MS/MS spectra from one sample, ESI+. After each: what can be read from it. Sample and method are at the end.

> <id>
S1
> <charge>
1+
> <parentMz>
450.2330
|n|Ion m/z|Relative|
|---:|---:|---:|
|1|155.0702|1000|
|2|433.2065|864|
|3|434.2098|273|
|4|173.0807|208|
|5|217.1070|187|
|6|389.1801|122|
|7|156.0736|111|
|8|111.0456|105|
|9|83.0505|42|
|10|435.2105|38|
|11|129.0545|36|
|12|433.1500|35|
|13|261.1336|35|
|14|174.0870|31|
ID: [M+NH4]+ of C20H32O10, probably 1,4,7,14,17,20-hexaoxacyclohexacosane-8,13,21,26-tetrone, O=C1CCCCC(=O)OCCOCCOC(=O)CCCCC(=O)OCCOCCO1. Likely class: Carboxylic acids and derivatives. It comes off at 1.9 min.
Possible structures for C20H32O10 [M+NH4]+ (probability): 1,4,7,14,17,20-hexaoxacyclohexacosane-8,13,21,26-tetrone, O=C1CCCCC(=O)OCCOCCOC(=O)CCCCC(=O)OCCOCCO1: 74%; something else: 26%
Peaks: 433.2065 C20H33O10+; 389.1801 C18H29O9+; 217.1070 C10H17O5+; 173.0807 C8H13O4+; 111.0456 C6H7O2+; 83.0505 C5H7O+

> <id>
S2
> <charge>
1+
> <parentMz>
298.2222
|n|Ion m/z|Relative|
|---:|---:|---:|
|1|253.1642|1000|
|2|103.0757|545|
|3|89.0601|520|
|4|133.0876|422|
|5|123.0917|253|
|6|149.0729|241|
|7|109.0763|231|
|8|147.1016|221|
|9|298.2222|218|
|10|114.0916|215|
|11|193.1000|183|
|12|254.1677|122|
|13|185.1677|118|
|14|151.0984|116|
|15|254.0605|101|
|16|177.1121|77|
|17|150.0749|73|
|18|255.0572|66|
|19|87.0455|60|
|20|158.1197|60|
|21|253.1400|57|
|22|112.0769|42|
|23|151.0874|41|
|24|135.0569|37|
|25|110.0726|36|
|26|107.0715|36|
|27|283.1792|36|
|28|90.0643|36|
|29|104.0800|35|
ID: Ion formula probably C13H32NO6+. It comes off at 1.8 min.
Peaks: 298.2222 C13H32NO6+ (precursor); 253.1642 C11H25O6+; 158.1197 C8H16NO2+; 151.0984 C6H15O4+; 147.1016 C7H15O3+; 133.0876 C6H13O3+; 103.0757 C5H11O2+; 89.0601 C4H9O2+; 87.0455 C4H7O2+

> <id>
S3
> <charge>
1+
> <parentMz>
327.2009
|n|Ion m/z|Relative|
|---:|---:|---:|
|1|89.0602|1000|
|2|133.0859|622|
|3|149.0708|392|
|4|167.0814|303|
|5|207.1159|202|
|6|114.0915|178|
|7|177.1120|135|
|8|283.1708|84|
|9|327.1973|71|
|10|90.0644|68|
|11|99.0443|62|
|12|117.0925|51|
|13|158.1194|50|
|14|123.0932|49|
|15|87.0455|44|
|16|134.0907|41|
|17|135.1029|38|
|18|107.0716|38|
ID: [M+H]+ of C14H30O8, probably heptaethylene glycol, OCCOCCOCCOCCOCCOCCOCCO. It comes off at 1.8 min.
Possible structures for C14H30O8 [M+H]+ (probability): heptaethylene glycol, OCCOCCOCCOCCOCCOCCOCCO: 84%; something else: 16%
Peaks: 177.1120 C8H17O4+ from *CCOCCOCCOCCO; 133.0859 C6H13O3+ from *CCOCCOCCO; 117.0925 C6H13O2+; 99.0443 C5H7O2+; 89.0602 C4H9O2+ from *CCOCCO; 87.0455 C4H7O2+

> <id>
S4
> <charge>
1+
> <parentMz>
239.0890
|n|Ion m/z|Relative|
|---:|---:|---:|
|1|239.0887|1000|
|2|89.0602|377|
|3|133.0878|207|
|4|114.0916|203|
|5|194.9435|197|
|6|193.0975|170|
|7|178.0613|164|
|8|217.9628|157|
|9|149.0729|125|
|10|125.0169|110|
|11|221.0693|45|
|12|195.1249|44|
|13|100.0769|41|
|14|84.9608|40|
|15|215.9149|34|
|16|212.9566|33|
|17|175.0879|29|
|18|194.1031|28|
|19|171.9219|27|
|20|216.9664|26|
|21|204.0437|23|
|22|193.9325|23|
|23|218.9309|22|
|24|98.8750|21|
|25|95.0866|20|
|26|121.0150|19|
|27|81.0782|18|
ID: Ion formula probably C10H16NaO5+. Another ion of the same compound would help confirm this. It comes off at 1.6 min.

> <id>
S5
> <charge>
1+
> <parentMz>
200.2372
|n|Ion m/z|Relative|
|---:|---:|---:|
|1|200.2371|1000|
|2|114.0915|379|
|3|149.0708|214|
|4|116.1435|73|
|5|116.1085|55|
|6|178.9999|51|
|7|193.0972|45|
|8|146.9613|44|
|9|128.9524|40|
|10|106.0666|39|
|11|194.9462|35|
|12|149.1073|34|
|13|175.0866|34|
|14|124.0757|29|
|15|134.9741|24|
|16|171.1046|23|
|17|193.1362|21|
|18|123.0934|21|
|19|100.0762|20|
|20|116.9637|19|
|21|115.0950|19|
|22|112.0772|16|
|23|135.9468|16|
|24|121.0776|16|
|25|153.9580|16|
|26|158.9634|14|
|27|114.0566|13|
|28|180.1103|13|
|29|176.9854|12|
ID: Ion formula probably C13H30N+. It comes off at 1.8 min.

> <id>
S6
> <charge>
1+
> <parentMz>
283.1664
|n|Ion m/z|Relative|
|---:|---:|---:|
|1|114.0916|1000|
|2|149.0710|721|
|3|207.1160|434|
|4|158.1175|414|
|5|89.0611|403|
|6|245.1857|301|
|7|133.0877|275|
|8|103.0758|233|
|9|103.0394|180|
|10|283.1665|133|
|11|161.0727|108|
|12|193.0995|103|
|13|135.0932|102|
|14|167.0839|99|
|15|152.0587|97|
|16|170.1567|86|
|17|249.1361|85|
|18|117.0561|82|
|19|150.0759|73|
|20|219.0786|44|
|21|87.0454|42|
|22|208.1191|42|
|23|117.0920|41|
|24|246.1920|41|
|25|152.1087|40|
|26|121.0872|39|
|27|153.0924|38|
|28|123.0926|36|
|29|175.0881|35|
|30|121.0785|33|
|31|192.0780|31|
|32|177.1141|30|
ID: Ion C14H23N2O4+, likely [M+H]+ of C14H22N2O4; structure open. This scan alone may not settle the call. It comes off at 1.7 min.
Peaks: 283.1665 C14H23N2O4+ (precursor); 193.0995 C10H13N2O2+; 167.0839 C8H11N2O2+; 158.1175 C8H16NO2+; 152.1087 C9H14NO+; 149.0710 C8H9N2O+; 135.0932 C8H11N2+; 117.0920 C6H13O2+; 117.0561 C5H9O3+; 114.0916 C6H12NO+; 103.0758 C5H11O2+; 103.0394 C4H7O3+; 87.0454 C4H7O2+

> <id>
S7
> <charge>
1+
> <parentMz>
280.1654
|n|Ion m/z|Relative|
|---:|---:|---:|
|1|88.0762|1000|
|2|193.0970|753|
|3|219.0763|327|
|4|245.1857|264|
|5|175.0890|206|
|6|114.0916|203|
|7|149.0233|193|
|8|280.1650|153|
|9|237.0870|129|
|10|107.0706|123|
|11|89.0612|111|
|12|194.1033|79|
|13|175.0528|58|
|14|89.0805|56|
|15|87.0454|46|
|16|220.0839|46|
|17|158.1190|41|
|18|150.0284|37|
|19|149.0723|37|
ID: Ion formula probably C14H22N3O3+. It comes off at 1.8 min.
Peaks: 280.1650 C14H22N3O3+ (precursor); 193.0970 C10H13N2O2+; 175.0890 C10H11N2O+; 158.1190 C8H16NO2+; 149.0233 C8H5O3+; 114.0916 C6H12NO+; 107.0706 C4H11O3+; 88.0762 C4H10NO+; 87.0454 C4H7O2+

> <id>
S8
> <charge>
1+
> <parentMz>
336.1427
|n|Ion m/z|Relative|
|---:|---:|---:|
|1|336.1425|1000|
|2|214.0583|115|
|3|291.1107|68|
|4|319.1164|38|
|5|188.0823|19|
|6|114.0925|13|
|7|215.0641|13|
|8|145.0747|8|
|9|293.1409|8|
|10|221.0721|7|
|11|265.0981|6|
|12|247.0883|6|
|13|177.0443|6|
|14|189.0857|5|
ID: Ion formula probably C16H19N5NaO2+. This scan alone may not settle the call. It comes off at 1.7 min.
Peaks: 336.1425 C16H19N5NaO2+ (precursor); 319.1164 C16H16N4NaO2+; 293.1409 C15H18N4NaO+; 221.0721 C14H9N2O+; 214.0583 C9H9N3NaO2+; 188.0823 C10H10N3O+; 114.0925 C6H12NO+

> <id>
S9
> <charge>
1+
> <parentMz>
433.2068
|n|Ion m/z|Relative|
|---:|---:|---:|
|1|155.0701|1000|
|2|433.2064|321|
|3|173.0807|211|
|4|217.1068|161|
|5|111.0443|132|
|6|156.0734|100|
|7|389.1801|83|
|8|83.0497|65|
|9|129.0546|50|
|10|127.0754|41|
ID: [M+H]+ of C20H32O10; best candidate, uncertain: 1,4,7,14,17,20-hexaoxacyclohexacosane-8,13,21,26-tetrone, O=C1CCCCC(=O)OCCOCCOC(=O)CCCCC(=O)OCCOCCO1. Likely class: Carboxylic acids and derivatives. It comes off at 1.8 min.
Possible structures for C20H32O10 [M+H]+ (probability): 1,4,7,14,17,20-hexaoxacyclohexacosane-8,13,21,26-tetrone, O=C1CCCCC(=O)OCCOCCOC(=O)CCCCC(=O)OCCOCCO1: 67%; something else: 33%
Peaks: 433.2064 C20H33O10+ (precursor); 389.1801 C18H29O9+; 217.1068 C10H17O5+; 173.0807 C8H13O4+; 129.0546 C6H9O3+; 127.0754 C7H11O2+; 111.0443 C6H7O2+; 83.0497 C5H7O+

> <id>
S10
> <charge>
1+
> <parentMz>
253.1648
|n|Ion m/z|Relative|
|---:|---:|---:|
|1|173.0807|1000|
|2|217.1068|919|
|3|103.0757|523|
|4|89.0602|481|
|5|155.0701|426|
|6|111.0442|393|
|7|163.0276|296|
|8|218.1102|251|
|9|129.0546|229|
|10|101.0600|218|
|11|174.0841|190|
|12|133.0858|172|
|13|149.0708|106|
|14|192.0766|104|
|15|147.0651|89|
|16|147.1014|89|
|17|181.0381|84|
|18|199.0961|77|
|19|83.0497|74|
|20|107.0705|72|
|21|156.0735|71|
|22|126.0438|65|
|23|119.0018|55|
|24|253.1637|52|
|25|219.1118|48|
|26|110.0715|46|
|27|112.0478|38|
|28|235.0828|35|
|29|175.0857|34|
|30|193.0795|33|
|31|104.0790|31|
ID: Tentatively 2,5,8,11,14-Pentaoxahexadecan-16-ol, COCCOCCOCCOCCOCCO or a related isomer (C11H24O6, [M+H]+). Likely class: Organooxygen compounds. It comes off at 1.8 min.
Possible structures for C11H24O6 [M+H]+ (probability): 2,5,8,11,14-Pentaoxahexadecan-16-ol, COCCOCCOCCOCCOCCO: 27%; something else: 73%
Peaks: 253.1637 C11H25O6+ (precursor); 173.0807 C8H13O4+; 147.1014 C7H15O3+; 133.0858 C6H13O3+; 129.0546 C6H9O3+; 111.0442 C6H7O2+; 107.0705 C4H11O3+; 103.0757 C5H11O2+; 101.0600 C5H9O2+; 89.0602 C4H9O2+; 83.0497 C5H7O+

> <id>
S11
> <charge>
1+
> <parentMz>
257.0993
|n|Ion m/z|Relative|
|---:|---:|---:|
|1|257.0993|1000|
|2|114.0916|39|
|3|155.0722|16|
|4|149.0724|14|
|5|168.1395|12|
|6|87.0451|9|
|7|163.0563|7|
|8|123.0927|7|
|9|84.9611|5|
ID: Composition C10H18NaO6+; not identified further. Another ion of the same compound would help confirm this. It comes off at 1.7 min.

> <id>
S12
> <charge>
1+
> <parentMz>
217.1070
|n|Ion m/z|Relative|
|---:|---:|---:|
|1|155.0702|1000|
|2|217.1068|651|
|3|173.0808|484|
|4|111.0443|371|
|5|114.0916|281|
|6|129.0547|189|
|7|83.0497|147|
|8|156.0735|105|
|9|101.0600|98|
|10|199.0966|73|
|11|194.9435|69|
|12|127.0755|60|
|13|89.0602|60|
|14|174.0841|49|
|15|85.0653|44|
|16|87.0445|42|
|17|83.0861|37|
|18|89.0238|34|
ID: Ion formula probably C10H17O5+. Likely class: Carboxylic acids and derivatives. It comes off at 1.8 min.
Peaks: 217.1068 C10H17O5+ (precursor); 199.0966 C10H15O4+; 173.0808 C8H13O4+; 129.0547 C6H9O3+; 127.0755 C7H11O2+; 111.0443 C6H7O2+; 101.0600 C5H9O2+; 89.0602 C4H9O2+; 87.0445 C4H7O2+; 85.0653 C5H9O+; 83.0497 C5H7O+

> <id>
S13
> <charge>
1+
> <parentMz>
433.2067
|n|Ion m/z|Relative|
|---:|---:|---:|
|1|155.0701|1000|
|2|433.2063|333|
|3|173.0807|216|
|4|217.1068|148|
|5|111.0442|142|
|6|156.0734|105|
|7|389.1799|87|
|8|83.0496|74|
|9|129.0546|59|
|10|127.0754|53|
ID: [M+H]+ of C20H32O10; best candidate, uncertain: 1,4,7,14,17,20-hexaoxacyclohexacosane-8,13,21,26-tetrone, O=C1CCCCC(=O)OCCOCCOC(=O)CCCCC(=O)OCCOCCO1. Likely class: Carboxylic acids and derivatives. It comes off at 1.7 min.
Possible structures for C20H32O10 [M+H]+ (probability): 1,4,7,14,17,20-hexaoxacyclohexacosane-8,13,21,26-tetrone, O=C1CCCCC(=O)OCCOCCOC(=O)CCCCC(=O)OCCOCCO1: 67%; something else: 33%
Peaks: 433.2063 C20H33O10+ (precursor); 389.1799 C18H29O9+; 217.1068 C10H17O5+; 173.0807 C8H13O4+; 129.0546 C6H9O3+; 127.0754 C7H11O2+; 111.0442 C6H7O2+; 83.0496 C5H7O+

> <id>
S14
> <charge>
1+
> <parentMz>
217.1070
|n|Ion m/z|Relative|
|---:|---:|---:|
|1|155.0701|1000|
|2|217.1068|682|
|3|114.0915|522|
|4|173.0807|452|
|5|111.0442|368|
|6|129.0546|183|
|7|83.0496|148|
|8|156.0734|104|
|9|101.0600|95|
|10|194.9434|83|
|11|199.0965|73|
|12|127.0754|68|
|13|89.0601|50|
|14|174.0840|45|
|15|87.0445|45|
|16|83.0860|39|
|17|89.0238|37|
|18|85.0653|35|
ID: Ion formula probably C10H17O5+. Likely class: Carboxylic acids and derivatives. It comes off at 1.7 min.
Peaks: 217.1068 C10H17O5+ (precursor); 199.0965 C10H15O4+; 173.0807 C8H13O4+; 129.0546 C6H9O3+; 127.0754 C7H11O2+; 111.0442 C6H7O2+; 101.0600 C5H9O2+; 89.0601 C4H9O2+; 87.0445 C4H7O2+; 83.0496 C5H7O+

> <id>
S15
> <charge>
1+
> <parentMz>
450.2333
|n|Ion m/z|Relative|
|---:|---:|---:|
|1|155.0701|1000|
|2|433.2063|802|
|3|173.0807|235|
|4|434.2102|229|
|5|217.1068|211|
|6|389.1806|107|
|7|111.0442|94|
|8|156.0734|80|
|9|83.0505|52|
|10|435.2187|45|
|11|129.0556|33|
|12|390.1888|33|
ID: [M+NH4]+ of C20H32O10, probably 1,4,7,14,17,20-hexaoxacyclohexacosane-8,13,21,26-tetrone, O=C1CCCCC(=O)OCCOCCOC(=O)CCCCC(=O)OCCOCCO1. Likely class: Carboxylic acids and derivatives. It comes off at 1.8 min.
Possible structures for C20H32O10 [M+NH4]+ (probability): 1,4,7,14,17,20-hexaoxacyclohexacosane-8,13,21,26-tetrone, O=C1CCCCC(=O)OCCOCCOC(=O)CCCCC(=O)OCCOCCO1: 74%; something else: 26%
Peaks: 433.2063 C20H33O10+; 389.1806 C18H29O9+; 217.1068 C10H17O5+; 173.0807 C8H13O4+; 111.0442 C6H7O2+; 83.0505 C5H7O+

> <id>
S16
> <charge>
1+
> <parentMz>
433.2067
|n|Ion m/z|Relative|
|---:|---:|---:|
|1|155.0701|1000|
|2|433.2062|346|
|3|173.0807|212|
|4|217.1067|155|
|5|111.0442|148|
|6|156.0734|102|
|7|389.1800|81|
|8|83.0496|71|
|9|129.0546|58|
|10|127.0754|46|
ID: [M+H]+ of C20H32O10; best candidate, uncertain: 1,4,7,14,17,20-hexaoxacyclohexacosane-8,13,21,26-tetrone, O=C1CCCCC(=O)OCCOCCOC(=O)CCCCC(=O)OCCOCCO1. Likely class: Carboxylic acids and derivatives. It comes off at 1.9 min.
Possible structures for C20H32O10 [M+H]+ (probability): 1,4,7,14,17,20-hexaoxacyclohexacosane-8,13,21,26-tetrone, O=C1CCCCC(=O)OCCOCCOC(=O)CCCCC(=O)OCCOCCO1: 67%; something else: 33%
Peaks: 433.2062 C20H33O10+ (precursor); 389.1800 C18H29O9+; 217.1067 C10H17O5+; 173.0807 C8H13O4+; 129.0546 C6H9O3+; 127.0754 C7H11O2+; 111.0442 C6H7O2+; 83.0496 C5H7O+

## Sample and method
Sample origin: Homo sapiens
Acquired on: Q Exactive
Study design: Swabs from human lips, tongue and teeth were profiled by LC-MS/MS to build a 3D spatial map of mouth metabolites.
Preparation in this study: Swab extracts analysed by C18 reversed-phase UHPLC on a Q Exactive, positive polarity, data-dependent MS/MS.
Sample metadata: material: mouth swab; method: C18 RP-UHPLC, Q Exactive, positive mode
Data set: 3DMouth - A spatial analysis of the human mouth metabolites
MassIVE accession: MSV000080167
